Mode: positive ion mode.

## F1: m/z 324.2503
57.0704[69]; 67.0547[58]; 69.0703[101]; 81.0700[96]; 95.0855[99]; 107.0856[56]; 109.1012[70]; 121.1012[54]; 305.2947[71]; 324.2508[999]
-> Best ion formula, uncertain: C17H35NNaO3+. Another ion of the same compound would help confirm this. Eluted at 6.4 min.

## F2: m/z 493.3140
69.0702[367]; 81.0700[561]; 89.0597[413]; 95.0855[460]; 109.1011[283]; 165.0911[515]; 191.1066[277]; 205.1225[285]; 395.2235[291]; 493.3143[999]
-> Small ions: 109.1011 C8H13+, 95.0855 C7H11+, 89.0597 C4H9O2+, 81.0700 C6H9+, 69.0702 C5H9+. Possible markers: 89.0597 (polyethylene glycol unit). Eluted at 5.0 min.

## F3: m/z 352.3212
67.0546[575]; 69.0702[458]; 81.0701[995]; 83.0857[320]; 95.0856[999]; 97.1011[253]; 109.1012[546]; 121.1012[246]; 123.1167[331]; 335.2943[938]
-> Neutral losses: NH3 to 335.2943. A weak lead: FA 22:3, C22H38O2, [M+NH4]+. Eluted at 7.5 min.

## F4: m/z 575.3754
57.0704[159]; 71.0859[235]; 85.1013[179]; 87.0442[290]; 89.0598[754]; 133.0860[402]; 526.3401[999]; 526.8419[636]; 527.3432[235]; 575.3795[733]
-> C28H56NaO10+; most likely C28H56O10 as [M+Na]+. No structure assigned. Another ion of the same compound would help confirm this. Eluted at 7.0 min.

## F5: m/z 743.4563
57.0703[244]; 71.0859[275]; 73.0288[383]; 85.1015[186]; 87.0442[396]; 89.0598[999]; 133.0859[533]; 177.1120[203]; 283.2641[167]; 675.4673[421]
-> Small ions: 89.0598 C4H9O2+, 87.0442 C4H7O2+, 85.1015 C6H13+, 73.0288 C3H5O2+, 71.0859 C5H11+, 57.0703 C4H9+. Possible markers: 89.0598 (polyethylene glycol unit). Formula candidates: C39H67O13+ (score 0.69, explains 94%). If right, neutral C39H66O13, [M+H]+. Eluted at 8.0 min.

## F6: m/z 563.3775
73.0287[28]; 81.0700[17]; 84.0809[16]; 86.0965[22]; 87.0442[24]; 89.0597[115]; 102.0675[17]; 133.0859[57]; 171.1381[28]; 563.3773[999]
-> Small ions: 171.1381 C10H19O2+, 89.0597 C4H9O2+, 87.0442 C4H7O2+, 86.0965 C5H12N+, 84.0809 C5H10N+, 81.0700 C6H9+, 73.0287 C3H5O2+. Possible markers: 89.0597 (polyethylene glycol unit), 86.0965 (leucine or isoleucine immonium). Eluted at 4.9 min.

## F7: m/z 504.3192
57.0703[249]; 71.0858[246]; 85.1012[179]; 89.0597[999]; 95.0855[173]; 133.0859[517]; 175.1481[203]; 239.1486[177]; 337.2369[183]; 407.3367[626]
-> C22H50NO9S+; most likely C22H46O9S as [M+NH4]+. No structure assigned. This scan alone may not settle the call. Eluted at 6.0 min.
Possible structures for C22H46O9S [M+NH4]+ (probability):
- 30% C12-alkyl-5-ethoxy-sulfate, CCCCCCCCCCCCOCCOCCOCCOCCOCCOS(=O)(=O)O
- 70% something else

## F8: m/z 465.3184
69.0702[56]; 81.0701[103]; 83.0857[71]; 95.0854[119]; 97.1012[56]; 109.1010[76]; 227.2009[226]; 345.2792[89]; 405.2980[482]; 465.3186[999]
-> Neutral losses: C2H4O2 to 405.2980. C25H46NaO6+; most likely C25H46O6 as [M+Na]+. No structure assigned. This scan alone may not settle the call. Eluted at 8.3 min.

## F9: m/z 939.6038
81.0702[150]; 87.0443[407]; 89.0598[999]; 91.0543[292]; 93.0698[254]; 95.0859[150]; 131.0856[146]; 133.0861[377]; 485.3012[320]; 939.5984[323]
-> Best ion formula, uncertain: C46H92KO16+. Another ion of the same compound would help confirm this. Eluted at 8.5 min.

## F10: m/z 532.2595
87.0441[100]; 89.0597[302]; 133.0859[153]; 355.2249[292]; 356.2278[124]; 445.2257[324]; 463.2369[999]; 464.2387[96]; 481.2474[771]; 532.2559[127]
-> Best ion formula, uncertain: C27H40NaO9+. What was isolated is the M+1 isotope of that ion. Eluted at 4.1 min.

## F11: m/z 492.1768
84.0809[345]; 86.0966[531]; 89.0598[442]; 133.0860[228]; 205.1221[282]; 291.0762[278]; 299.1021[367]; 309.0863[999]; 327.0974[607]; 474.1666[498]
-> Neutral losses: H2O to 474.1666. C26H26N3O7+; most likely C26H25N3O7 as [M+H]+. No structure assigned. Likely class: Carboxylic acids and derivatives. This scan alone may not settle the call. Eluted at 4.4 min.

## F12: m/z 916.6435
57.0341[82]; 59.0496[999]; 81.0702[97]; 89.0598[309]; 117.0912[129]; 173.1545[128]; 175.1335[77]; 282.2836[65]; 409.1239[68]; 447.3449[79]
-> Small ions: 117.0912 C6H13O2+, 89.0598 C4H9O2+, 81.0702 C6H9+, 59.0496 C3H7O+, 57.0341 C3H5O+. Possible markers: 89.0598 (polyethylene glycol unit). Eluted at 9.4 min.

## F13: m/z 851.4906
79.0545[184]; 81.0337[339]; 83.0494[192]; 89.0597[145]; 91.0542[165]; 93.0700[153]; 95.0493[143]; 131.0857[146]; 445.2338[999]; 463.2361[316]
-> Small ions: 131.0857 C10H11+, 95.0493 C6H7O+, 93.0700 C7H9+, 91.0542 C7H7+, 89.0597 C4H9O2+, 83.0494 C5H7O+, 81.0337 C5H5O+, 79.0545 C6H7+. Possible markers: 91.0542 (benzyl or tropylium). Eluted at 4.6 min.

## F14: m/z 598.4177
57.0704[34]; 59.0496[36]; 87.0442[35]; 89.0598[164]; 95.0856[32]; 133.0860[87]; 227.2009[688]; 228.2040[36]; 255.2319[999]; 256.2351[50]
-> Best ion formula, uncertain: C29H60NO11+. This scan alone may not settle the call. Eluted at 7.3 min.
Possible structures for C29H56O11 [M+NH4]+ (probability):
- 21% CCCCCCCCCCCC(=O)OCCOCCOCCOCCOCCOCCOCCOCCC(=O)O
- 15% CCCCCCCCCCCC(=O)OCCOCCOCCOCCOCCOCCOCCOCC(=O)OC
- 64% something else

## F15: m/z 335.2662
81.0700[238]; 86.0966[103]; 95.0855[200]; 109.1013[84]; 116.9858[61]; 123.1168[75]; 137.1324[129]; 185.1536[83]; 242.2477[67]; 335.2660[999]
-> Small ions: 137.1324 C10H17+, 123.1168 C9H15+, 109.1013 C8H13+, 95.0855 C7H11+, 86.0966 C5H12N+, 81.0700 C6H9+. Possible markers: 86.0966 (leucine or isoleucine immonium). Eluted at 5.5 min.

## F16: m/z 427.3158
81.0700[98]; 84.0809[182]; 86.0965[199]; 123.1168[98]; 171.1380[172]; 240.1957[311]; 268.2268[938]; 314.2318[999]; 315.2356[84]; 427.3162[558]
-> Best ion formula, uncertain: C23H43N2O5+. Eluted at 5.3 min.

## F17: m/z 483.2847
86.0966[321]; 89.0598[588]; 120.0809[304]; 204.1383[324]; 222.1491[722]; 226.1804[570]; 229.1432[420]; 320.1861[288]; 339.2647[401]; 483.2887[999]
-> Small ions: 120.0809 C8H10N+, 89.0598 C4H9O2+, 86.0966 C5H12N+. Possible markers: 120.0809 (phenylalanine immonium), 89.0598 (polyethylene glycol unit), 86.0966 (leucine or isoleucine immonium). Eluted at 4.2 min.

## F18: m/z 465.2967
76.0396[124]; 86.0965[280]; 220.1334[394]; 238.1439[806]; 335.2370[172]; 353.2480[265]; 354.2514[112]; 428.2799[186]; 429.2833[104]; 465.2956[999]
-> Small ions: 86.0965 C5H12N+, 76.0396 C2H6NO2+. Possible markers: 86.0965 (leucine or isoleucine immonium). Formula candidates: C25H41N2O6+ (score 0.15, explains 82%). Eluted at 4.2 min.

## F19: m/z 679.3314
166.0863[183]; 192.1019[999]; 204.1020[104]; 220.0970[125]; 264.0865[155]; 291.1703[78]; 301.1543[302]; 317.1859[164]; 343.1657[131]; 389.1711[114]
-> Best ion formula, uncertain: C34H56NaO8S2+. Another ion of the same compound would help confirm this. Eluted at 4.3 min.

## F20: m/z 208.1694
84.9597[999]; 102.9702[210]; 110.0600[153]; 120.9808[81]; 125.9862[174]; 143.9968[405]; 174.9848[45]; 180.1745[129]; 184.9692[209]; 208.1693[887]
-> Neutral losses: CO to 180.1745. The ion is C13H22NO+. This scan alone may not settle the call. Some main peaks are unassigned, so the spectrum may be mixed. Eluted at 5.4 min.

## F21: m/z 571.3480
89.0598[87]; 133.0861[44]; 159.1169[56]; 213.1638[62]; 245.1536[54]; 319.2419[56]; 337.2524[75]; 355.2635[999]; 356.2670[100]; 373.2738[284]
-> C30H51O10+; most likely C30H50O10 as [M+H]+. No structure assigned. Some main peaks are unassigned, so the spectrum may be mixed. Eluted at 4.5 min.

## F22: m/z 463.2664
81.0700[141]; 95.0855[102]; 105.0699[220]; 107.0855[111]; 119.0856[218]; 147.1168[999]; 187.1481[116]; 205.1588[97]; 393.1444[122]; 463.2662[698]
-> Small ions: 147.1168 C11H15+, 119.0856 C9H11+, 107.0855 C8H11+, 105.0699 C8H9+, 95.0855 C7H11+, 81.0700 C6H9+. Formula candidates: C26H39O7+ (score 0.49, explains 92%); C21H39N2O9+ (score 0.11, explains 92%). Eluted at 5.3 min.

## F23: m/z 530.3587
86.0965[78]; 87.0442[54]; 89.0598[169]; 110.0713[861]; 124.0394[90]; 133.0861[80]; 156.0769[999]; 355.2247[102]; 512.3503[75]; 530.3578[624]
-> Likely His-CDCA, CC(CCC(=O)NC(Cc1cnc[nH]1)C(=O)O)C1CCC2C3C(O)CC4CC(O)CCC4(C)C3CCC12C or a close isomer (C30H47N3O5, [M+H]+). Likely class: Steroids and steroid derivatives. Eluted at 4.1 min.

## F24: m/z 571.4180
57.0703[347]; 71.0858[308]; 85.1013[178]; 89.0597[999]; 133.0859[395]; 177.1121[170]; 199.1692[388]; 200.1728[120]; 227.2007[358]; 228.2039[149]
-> C30H60NaO8+; most likely C30H60O8 as [M+Na]+. No structure assigned. Eluted at 8.7 min.
Possible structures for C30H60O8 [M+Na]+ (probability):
- 17% CCCCCCCCCCCCCCCCCC(=O)OCCOCCOCCOCCOCCOCCO
- 83% something else

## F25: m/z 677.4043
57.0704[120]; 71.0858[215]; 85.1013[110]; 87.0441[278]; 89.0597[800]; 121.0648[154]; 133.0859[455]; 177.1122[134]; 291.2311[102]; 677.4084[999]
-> Tentatively CCCCCCCCCCCC(=O)OCCOCCOCCOCCOCCOCCOCCOCCOCCOCC(=O)O or a related isomer (C32H62O13, [M+Na]+). Eluted at 6.7 min.
Possible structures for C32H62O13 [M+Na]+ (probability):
- 63% CCCCCCCCCCCC(=O)OCCOCCOCCOCCOCCOCCOCCOCCOCCOCC(=O)O
- 37% something else

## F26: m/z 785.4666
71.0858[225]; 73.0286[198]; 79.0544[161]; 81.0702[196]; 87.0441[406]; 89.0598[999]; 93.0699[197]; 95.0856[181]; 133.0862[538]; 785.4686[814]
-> Tentatively CCCCCCCCCc1ccc(OCCOCCOCCOCCOCCOCCOCCOCCOCCOCCOCCOCC(=O)O)cc1 or a related isomer (C39H70O14, [M+Na]+). Another ion of the same compound would help confirm this. Eluted at 6.8 min.

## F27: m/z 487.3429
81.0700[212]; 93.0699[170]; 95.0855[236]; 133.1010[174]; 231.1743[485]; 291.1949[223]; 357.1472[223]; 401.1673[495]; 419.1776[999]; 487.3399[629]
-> Best ion formula, uncertain: C30H47O5+. Eluted at 5.7 min.

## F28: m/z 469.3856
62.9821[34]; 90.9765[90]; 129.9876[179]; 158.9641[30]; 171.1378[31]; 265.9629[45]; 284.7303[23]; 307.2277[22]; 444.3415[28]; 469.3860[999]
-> The ion is C26H54NaO5+. Another ion of the same compound would help confirm this. Eluted at 9.1 min.

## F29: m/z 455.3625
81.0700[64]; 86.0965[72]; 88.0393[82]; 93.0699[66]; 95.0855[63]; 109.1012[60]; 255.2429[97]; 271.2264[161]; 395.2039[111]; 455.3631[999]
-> Small ions: 109.1012 C8H13+, 95.0855 C7H11+, 93.0699 C7H9+, 88.0393 C3H6NO2+, 86.0965 C5H12N+, 81.0700 C6H9+. Possible markers: 86.0965 (leucine or isoleucine immonium). Eluted at 5.0 min.

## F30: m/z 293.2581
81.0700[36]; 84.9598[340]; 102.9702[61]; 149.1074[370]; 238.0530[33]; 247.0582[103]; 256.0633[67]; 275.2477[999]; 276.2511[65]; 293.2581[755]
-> Neutral losses: H2O to 275.2477. Best ion formula, uncertain: C18H33N2O+. Eluted at 5.4 min.

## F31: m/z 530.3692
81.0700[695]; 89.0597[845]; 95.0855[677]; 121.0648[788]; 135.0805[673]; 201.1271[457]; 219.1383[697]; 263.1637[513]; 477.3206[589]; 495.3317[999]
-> Neutral losses: H2O + NH3 to 495.3317. Best ion formula, uncertain: C28H52NO8+. Another ion of the same compound would help confirm this. Eluted at 5.5 min.

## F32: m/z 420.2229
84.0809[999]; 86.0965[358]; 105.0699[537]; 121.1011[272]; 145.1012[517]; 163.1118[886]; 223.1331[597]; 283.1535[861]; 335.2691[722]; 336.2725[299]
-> The ion is C19H34NO9+. This scan alone may not settle the call. Eluted at 4.3 min.

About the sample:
Source: Homo sapiens
Acquired on: Q Exactive
Study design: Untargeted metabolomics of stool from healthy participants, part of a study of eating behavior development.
Extract: ethanol-water (9:1)
Method: C18 RP-UHPLC, Q Exactive, positive mode
Material: stool
Clinical group: healthy
Title: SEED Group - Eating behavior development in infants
Keywords: Metabolomics
